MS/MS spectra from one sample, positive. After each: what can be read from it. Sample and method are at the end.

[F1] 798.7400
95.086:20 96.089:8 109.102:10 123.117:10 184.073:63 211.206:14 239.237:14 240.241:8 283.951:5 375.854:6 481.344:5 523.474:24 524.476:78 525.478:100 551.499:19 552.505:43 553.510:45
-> Fragments with one fitting formula: 123.117 C9H15+, 109.102 C8H13+, 95.086 C7H11+. Eluted at 4200 s.

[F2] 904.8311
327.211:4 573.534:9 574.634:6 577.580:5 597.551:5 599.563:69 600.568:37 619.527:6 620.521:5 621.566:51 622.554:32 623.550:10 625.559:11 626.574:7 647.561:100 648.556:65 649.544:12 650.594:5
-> Ion formula probably C57H110NO6+. Estimated probability 0.85. Eluted at 4201 s.
Peaks:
- 599.563 C37H75O5+
- 619.527 C39H71O5+
- 626.574 C38H76NO5+
- 647.561 C41H75O5+
- 648.556 C40H74NO5+

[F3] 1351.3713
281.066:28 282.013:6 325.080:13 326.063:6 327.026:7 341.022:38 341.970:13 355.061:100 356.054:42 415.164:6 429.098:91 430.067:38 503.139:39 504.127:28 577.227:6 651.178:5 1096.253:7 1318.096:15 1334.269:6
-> Likely siloxane background ion. A better scan would help confirm this. Estimated probability 0.93. Eluted at 4203 s.

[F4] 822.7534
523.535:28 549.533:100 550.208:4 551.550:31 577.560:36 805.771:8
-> Ion formula probably C51H100NO6+. Eluted at 4206 s.

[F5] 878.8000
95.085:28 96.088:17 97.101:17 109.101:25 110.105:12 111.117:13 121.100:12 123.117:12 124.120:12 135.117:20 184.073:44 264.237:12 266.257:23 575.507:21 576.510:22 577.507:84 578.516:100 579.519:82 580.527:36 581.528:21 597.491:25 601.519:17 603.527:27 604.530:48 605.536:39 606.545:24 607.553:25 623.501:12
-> Fragments with one fitting formula: 135.117 C10H15+, 123.117 C9H15+, 111.117 C8H15+, 109.101 C8H13+, 97.101 C7H13+, 95.085 C7H11+. Eluted at 4211 s.

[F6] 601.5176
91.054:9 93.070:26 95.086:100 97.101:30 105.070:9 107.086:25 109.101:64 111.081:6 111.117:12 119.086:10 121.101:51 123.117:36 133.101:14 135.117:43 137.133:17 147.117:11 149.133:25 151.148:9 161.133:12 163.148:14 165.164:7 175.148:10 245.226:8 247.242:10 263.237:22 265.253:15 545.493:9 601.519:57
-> Ion formula probably C39H69O4+. Estimated probability 0.85. Eluted at 4217 s.
Peaks:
- 91.054 C7H7+
- 93.070 C7H9+
- 95.086 C7H11+
- 97.101 C7H13+
- 105.070 C8H9+
- 107.086 C8H11+
- 109.101 C8H13+
- 111.081 C7H11O+
- 111.117 C8H15+
- 119.086 C9H11+
- 121.101 C9H13+
- 123.117 C9H15+
- 133.101 C10H13+
- 135.117 C10H15+
- 137.133 C10H17+
- 147.117 C11H15+
- 149.133 C11H17+
- 151.148 C11H19+
- 161.133 C12H17+
- 163.148 C12H19+
- 165.164 C12H21+
- 175.148 C13H19+
- 245.226 C18H29+
- 247.242 C18H31+
- 263.237 C18H31O+
- 265.253 C18H33O+
- 545.493 C36H65O3+ (C3H4O lost)
- 601.519 C39H69O4+ (precursor)

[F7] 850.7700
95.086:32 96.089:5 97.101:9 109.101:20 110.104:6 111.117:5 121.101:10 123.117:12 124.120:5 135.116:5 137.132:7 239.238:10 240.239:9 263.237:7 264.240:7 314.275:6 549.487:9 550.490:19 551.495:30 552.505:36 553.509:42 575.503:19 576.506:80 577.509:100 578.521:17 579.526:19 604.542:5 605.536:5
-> Fragments with one fitting formula: 137.132 C10H17+, 135.116 C10H15+, 123.117 C9H15+, 121.101 C9H13+, 111.117 C8H15+, 109.101 C8H13+, 97.101 C7H13+, 95.086 C7H11+. Eluted at 4219 s.

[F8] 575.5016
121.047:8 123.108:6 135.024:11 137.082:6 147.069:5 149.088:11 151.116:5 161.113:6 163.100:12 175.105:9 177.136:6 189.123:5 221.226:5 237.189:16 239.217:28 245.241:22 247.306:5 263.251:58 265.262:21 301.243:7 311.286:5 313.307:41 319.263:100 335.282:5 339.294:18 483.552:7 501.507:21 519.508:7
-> Ion formula probably C37H67O4+. Eluted at 4222 s.

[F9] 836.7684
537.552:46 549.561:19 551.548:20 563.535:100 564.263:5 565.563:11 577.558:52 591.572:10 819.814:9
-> Composition C52H102NO6+; not identified further. A better scan would help confirm this. Eluted at 4225 s.

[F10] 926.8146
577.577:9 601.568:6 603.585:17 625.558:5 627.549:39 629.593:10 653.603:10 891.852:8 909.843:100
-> Composition C59H108NO6+; not identified further. A better scan would help confirm this. Much of the strong signal is not assigned to this ion. Eluted at 4233 s.

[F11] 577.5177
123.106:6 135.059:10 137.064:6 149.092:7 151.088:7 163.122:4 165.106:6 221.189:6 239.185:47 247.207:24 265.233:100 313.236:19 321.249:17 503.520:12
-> Composition C37H69O4+; not identified further. A better scan would help confirm this. Eluted at 4246 s.

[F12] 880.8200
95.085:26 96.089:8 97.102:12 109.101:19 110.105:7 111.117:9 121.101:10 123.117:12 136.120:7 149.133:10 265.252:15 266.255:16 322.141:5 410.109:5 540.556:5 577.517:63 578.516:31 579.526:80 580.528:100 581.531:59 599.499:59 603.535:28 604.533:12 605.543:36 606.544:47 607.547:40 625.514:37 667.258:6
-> Fragments with one fitting formula: 149.133 C11H17+, 123.117 C9H15+, 121.101 C9H13+, 111.117 C8H15+, 109.101 C8H13+, 97.102 C7H13+, 95.085 C7H11+. Eluted at 4250 s.

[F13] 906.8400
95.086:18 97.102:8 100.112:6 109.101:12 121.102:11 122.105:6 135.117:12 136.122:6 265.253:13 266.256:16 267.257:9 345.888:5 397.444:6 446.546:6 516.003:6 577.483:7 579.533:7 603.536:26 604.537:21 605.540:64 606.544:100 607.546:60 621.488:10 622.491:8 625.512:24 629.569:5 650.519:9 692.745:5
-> Ion formula probably C57H110NO6+. What was isolated is the M+2 isotope of that ion. Estimated probability 0.68. Eluted at 4252 s.

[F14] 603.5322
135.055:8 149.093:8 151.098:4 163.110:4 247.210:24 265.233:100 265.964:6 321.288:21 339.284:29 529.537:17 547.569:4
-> Composition C39H71O4+; not identified further. A better scan would help confirm this. Much of the strong signal is not assigned to this ion. Eluted at 4255 s.

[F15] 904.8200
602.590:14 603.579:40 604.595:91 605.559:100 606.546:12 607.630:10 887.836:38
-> Ion formula probably C57H108NO6+. What was isolated is the M+2 isotope of that ion. Eluted at 4262 s.

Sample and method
Organism or sample type: Mus musculus
Instrument: LTQ Orbitrap Velos
Material: lung
Time: 2 days
Method: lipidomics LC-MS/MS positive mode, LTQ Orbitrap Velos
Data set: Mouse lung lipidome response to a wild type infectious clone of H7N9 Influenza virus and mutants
